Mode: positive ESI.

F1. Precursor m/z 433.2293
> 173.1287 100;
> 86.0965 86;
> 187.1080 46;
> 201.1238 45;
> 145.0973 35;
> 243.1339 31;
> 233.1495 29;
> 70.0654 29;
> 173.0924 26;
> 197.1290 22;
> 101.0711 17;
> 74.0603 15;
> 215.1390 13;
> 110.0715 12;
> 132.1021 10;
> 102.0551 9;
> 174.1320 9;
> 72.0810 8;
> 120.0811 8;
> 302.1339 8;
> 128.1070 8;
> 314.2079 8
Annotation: Tentative composition C18H33N4O8+. Observed at 1.5 min.
Peaks: 314.2079 = C15H28N3O4+; 302.1339 = C12H20N3O6+; 243.1339 = C11H19N2O4+; 233.1495 = C10H21N2O4+; 215.1390 = C10H19N2O3+; 201.1238 = C9H17N2O3+; 197.1290 = C10H17N2O2+; 187.1080 = C8H15N2O3+; 173.1287 = C8H17N2O2+; 173.0924 = C7H13N2O3+; 145.0973 = C6H13N2O2+; 132.1021 = C6H14NO2+; 128.1070 = C7H14NO+; 120.0811 = C8H10N+; 110.0715 = C5H8N3+; 102.0551 = C4H8NO2+; 101.0711 = C4H9N2O+; 86.0965 = C5H12N+; 74.0603 = C3H8NO+; 72.0810 = C4H10N+; 70.0654 = C4H8N+

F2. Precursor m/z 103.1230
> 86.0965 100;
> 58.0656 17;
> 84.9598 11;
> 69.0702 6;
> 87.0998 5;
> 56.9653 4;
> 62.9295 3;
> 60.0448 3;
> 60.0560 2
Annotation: [M+H]+ of C5H14N2; best candidate, uncertain: Cadaverine, NCCCCCN. This spectrum alone may not be enough to confirm it. Observed at 1.5 min.
Possible structures for C5H14N2 [M+H]+ (probability): Cadaverine, NCCCCCN (0.51); other (0.49)
Peaks: 86.0965 = C5H12N+ (NH3 lost); 58.0656 = C3H8N+ (C2H7N lost)

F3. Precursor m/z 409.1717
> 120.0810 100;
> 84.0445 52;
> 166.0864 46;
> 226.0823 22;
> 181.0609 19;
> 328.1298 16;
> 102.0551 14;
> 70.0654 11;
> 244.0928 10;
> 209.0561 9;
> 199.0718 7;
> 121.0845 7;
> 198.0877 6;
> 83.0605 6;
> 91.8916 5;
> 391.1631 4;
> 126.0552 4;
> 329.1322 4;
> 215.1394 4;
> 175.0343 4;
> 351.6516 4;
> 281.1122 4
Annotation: Tentatively Glu-Asn-Phe, NC(=O)CC(NC(=O)C(N)CCC(=O)O)C(=O)NC(Cc1ccccc1)C(=O)O or a related isomer (C18H24N4O7, [M+H]+). Likely class: Polypeptides. Observed at 1.5 min.
Possible structures for C18H24N4O7 [M+H]+ (probability): Glu-Asn-Phe, NC(=O)CC(NC(=O)C(N)CCC(=O)O)C(=O)NC(Cc1ccccc1)C(=O)O (0.68); other (0.32)
Peaks: 328.1298 = C17H18N3O4+ (CH7NO3 lost); 244.0928 = C9H14N3O5+; 226.0823 = C9H12N3O4+; 215.1394 = C10H19N2O3+; 209.0561 = C9H9N2O4+; 199.0718 = C8H11N2O4+; 198.0877 = C8H12N3O3+; 181.0609 = C8H9N2O3+; 175.0343 = C5H7N2O5+; 166.0864 = C9H12NO2+; 126.0552 = C6H8NO2+; 120.0810 = C8H10N+; 102.0551 = C4H8NO2+; 84.0445 = C4H6NO+; 83.0605 = C4H7N2+; 70.0654 = C4H8N+

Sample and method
Organism: Homo sapiens
Mass spectrometer: Q Exactive
Study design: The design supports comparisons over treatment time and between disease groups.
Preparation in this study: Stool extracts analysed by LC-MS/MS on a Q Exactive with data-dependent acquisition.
Run details: clinical group: Crohn's disease; time: week 1; material: feces
Data set: Untargeted Metabolomics Samples UCSD
